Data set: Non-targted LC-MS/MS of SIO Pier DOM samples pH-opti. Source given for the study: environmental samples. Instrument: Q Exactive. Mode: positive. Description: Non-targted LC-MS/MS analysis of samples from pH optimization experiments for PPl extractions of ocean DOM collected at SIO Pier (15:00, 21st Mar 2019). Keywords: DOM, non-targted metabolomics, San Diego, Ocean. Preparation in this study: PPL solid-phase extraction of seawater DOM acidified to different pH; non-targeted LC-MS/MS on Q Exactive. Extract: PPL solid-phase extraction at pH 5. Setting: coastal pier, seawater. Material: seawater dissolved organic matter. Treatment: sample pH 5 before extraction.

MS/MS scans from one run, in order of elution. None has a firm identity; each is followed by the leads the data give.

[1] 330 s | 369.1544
202.115 = 100
201.111 = 65 <C10H17O4+>
305.138 = 54 <C17H21O5+ (loss of CH2O2 + H2O)>
351.144 = 54 <C18H23O7+ (loss of H2O)>
333.133 = 52 <C18H21O6+ (loss of 2 H2O)>
287.128 = 44 <C17H19O4+ (loss of CH6O4)>
259.133 = 35 <C16H19O3+>
334.195 = 31
323.149 = 29 <C17H23O6+ (loss of CH2O2)>
245.117 = 28 <C15H17O3+>
277.143 = 26 <C16H21O4+ (loss of C2H4O4)>
287.164 = 23
315.122 = 22 <C18H19O5+ (loss of 3 H2O)>
231.138 = 22 <C15H19O2+>
333.170 = 22
273.112 = 21 <C16H17O4+ (loss of C2H8O4)>
217.122 = 20 <C14H17O2+>
241.122 = 19 <C16H17O2+>
C18H25O8+; most likely C18H24O8 as [M+H]+. No structure assigned.

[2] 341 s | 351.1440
351.144 = 100 <C18H23O7+ precursor>
287.129 = 89
333.134 = 86
333.171 = 82
287.165 = 79
305.139 = 75 <C17H21O5+ (loss of CH2O2)>
315.160 = 62
315.124 = 50
259.132 = 49 <C16H19O3+ (loss of C2H4O4)>
269.154 = 49
241.122 = 45 <C16H17O2+>
269.118 = 42
245.116 = 36 <C15H17O3+>
145.101 = 36 <C11H13+>
171.117 = 35 <C13H15+>
217.122 = 34 <C14H17O2+>
199.111 = 33 <C14H15O+>
273.146 = 33
C18H23O7+; most likely C18H22O7 as [M+H]+. No structure assigned.

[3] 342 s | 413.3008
413.300 = 100 <C22H41N2O5+ precursor>
202.115 = 50
201.112 = 40 <C10H17O4+>
266.211 = 40 <C16H28NO2+>
248.201 = 15 <C16H26NO+>
378.220 = 12
331.153 = 8
377.159 = 7
246.142 = 6
395.291 = 6 <C22H39N2O4+ (loss of H2O)>
349.166 = 6
395.174 = 5
285.148 = 5
95.085 = 5 <C7H11+>
109.065 = 5 <C7H9O+>
107.085 = 5 <C8H11+>
359.148 = 5
313.143 = 5
Tentative composition C22H41N2O5+. This spectrum alone may not be enough to confirm it.

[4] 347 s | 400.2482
400.248 = 100 <C24H34NO4+ precursor>
215.167 = 26 <C15H21N+•>
365.159 = 11
200.143 = 9 <C14H18N+>
319.154 = 7
347.148 = 6
301.143 = 6 <C18H21O4+ (loss of C6H13N)>
359.146 = 5
337.164 = 5
383.172 = 5
214.159 = 4 <C15H20N+>
351.144 = 3
329.138 = 3
107.086 = 3 <C8H11+>
123.081 = 3 <C8H11O+>
151.075 = 2 <C9H11O2+>
270.222 = 2 <C19H28N+>
347.185 = 2
Tentative composition C24H34NO4+.

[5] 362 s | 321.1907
215.127 = 100 <C11H19O4+>
303.180 = 17 <C15H27O6+ (loss of H2O)>
257.153 = 7
303.154 = 7
125.096 = 7 <C8H13O+>
285.148 = 7
259.153 = 6
97.101 = 6 <C7H13+>
243.138 = 6
275.163 = 5
289.119 = 5
229.096 = 4
303.122 = 4
257.117 = 4
275.128 = 4
107.085 = 4 <C8H11+>
247.107 = 4
229.122 = 4
Tentative composition C15H29O7+.

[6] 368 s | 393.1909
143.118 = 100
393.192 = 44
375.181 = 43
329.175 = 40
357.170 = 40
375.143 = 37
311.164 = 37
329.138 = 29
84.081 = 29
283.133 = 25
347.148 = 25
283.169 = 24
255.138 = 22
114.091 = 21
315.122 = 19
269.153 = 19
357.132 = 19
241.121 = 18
Neutral losses: 2 H2O to 357.170, C2H6O to 347.148, CH2O2 + H2O to 329.175. Low-mass fragments fit 143.118 C7H15N2O+, 114.091 C6H12NO+, 84.081 C5H10N+. Possible markers: 84.081 (lysine or pipecolate immonium). No formula scored well. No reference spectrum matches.

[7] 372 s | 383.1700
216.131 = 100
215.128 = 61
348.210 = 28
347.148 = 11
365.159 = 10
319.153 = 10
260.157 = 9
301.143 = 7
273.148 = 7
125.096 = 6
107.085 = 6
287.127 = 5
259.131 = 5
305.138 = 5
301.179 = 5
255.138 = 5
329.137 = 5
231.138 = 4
C19H27O8+; most likely C19H26O8 as [M+H]+. No structure assigned. Much of the strong signal is not assigned to this ion.

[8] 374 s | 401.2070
401.207 = 100 <C22H29N2O5+ precursor>
234.112 = 50 <C13H16NO3+>
173.096 = 25 <C12H13O+>
135.080 = 14 <C9H11O+>
161.096 = 12 <C11H13O+>
147.080 = 5 <C10H11O+>
145.101 = 3 <C11H13+>
100.039 = 3 <C4H6NO2+>
191.106 = 2
105.070 = 1
119.085 = 1
145.064 = 1
155.086 = 1
133.101 = 1
165.091 = 1
159.117 = 1
107.085 = 1
107.049 = 1
C22H29N2O5+; most likely C22H28N2O5 as [M+H]+. No structure assigned.
Structure candidates for C22H28N2O5 [M+H]+, most likely first: CC(Cc1ccc(OCC2CNC(=O)O2)cc1)NCC(O)COc1ccccc1 (in silico) 0.20; something else 0.80

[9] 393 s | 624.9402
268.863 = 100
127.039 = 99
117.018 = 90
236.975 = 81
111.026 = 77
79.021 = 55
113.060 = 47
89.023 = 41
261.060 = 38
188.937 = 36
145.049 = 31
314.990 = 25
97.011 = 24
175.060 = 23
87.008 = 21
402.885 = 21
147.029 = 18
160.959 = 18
Low-mass fragments fit 147.029 C5H7O5+, 145.049 C6H9O4+, 127.039 C6H7O3+, 117.018 C4H5O4+, 113.060 C6H9O2+, 89.023 C3H5O3+, 87.008 C3H3O3+. No formula scored well. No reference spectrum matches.

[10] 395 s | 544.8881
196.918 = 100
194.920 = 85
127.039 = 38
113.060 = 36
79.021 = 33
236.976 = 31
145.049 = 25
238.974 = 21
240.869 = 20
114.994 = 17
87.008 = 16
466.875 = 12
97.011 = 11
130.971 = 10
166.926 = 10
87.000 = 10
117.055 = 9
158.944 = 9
Low-mass fragments fit 145.049 C6H9O4+, 127.039 C6H7O3+, 117.055 C5H9O3+, 113.060 C6H9O2+, 87.008 C3H3O3+. No formula scored well. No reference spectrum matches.

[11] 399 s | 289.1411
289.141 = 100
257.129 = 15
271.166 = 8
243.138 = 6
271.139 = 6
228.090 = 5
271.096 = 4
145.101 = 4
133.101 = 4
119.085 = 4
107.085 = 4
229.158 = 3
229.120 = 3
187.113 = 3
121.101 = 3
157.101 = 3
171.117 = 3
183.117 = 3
Neutral losses: C2H4O2 to 229.120. Low-mass fragments fit 145.101 C11H13+, 133.101 C10H13+, 121.101 C9H13+, 119.085 C9H11+, 107.085 C8H11+. No formula scored well. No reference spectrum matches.

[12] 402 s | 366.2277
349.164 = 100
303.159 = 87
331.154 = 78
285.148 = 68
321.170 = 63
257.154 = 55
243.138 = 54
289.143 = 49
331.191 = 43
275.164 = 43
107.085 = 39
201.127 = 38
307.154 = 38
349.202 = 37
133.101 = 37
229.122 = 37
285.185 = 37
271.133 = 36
Neutral losses: H2O + NH3 to 331.191, C2H7N to 321.170, C3H9N to 307.154, C3H9NO2 to 275.164. Low-mass fragments fit 133.101 C10H13+, 107.085 C8H11+. No formula scored well. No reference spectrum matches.

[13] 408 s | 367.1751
349.165 = 100
303.160 = 96
331.155 = 87 <C19H23O5+ (loss of 2 H2O)>
321.169 = 61 <C18H25O5+ (loss of CH2O2)>
243.138 = 59 <C16H19O2+>
257.153 = 55 <C17H21O2+>
331.191 = 54
285.149 = 53
289.144 = 46
159.117 = 44 <C12H15+>
107.085 = 43 <C8H11+>
275.165 = 39 <C17H23O3+ (loss of C2H4O4)>
121.101 = 39 <C9H13+>
349.202 = 37
261.149 = 37 <C16H21O3+>
271.134 = 37
135.080 = 36 <C9H11O+>
145.101 = 35 <C11H13+>
C19H27O7+; most likely C19H26O7 as [M+H]+. No structure assigned.

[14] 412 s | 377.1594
377.158 = 100 <C20H25O7+ precursor>
359.148 = 80 <C20H23O6+ (loss of H2O)>
359.187 = 39
313.143 = 31 <C19H21O4+ (loss of CH2O2 + H2O)>
313.180 = 28
331.154 = 26 <C19H23O5+ (loss of CH2O2)>
341.175 = 24
257.117 = 21 <C16H17O3+>
243.101 = 21 <C15H15O3+>
341.138 = 20 <C20H21O5+ (loss of 2 H2O)>
331.190 = 18
171.116 = 17 <C13H15+>
285.149 = 17 <C18H21O3+ (loss of C2H4O4)>
315.159 = 17 <C19H23O4+ (loss of CH2O3)>
303.122 = 17 <C17H19O5+ (loss of C3H6O2)>
267.138 = 17 <C18H19O2+>
299.165 = 17 <C19H23O3+ (loss of CH2O4)>
169.101 = 16 <C13H13+>
C20H25O7+; most likely C20H24O7 as [M+H]+. No structure assigned.

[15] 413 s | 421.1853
421.183 = 100 <C22H29O8+ precursor>
403.170 = 60
357.170 = 52 <C21H25O5+ (loss of CH2O2 + H2O)>
311.165 = 44 <C20H23O3+>
385.158 = 43
375.180 = 41 <C21H27O6+ (loss of CH2O2)>
107.085 = 40 <C8H11+>
109.065 = 40 <C7H9O+>
385.208 = 38
339.194 = 38
145.101 = 35 <C11H13+>
119.086 = 35 <C9H11+>
339.164 = 34
357.207 = 32
109.101 = 32 <C8H13+>
343.154 = 31 <C20H23O5+ (loss of C2H6O3)>
329.175 = 31 <C20H25O4+ (loss of C2H4O4)>
283.133 = 30 <C18H19O3+>
C22H29O8+; most likely C22H28O8 as [M+H]+. No structure assigned.
Structure candidates for C22H28O8 [M+H]+, most likely first: CC1CC12C(=O)C1=C(C(=O)C2O)C2(C)CCCC(C)(CC(=O)O)C2C(O)C1OC=O 0.10; something else 0.90
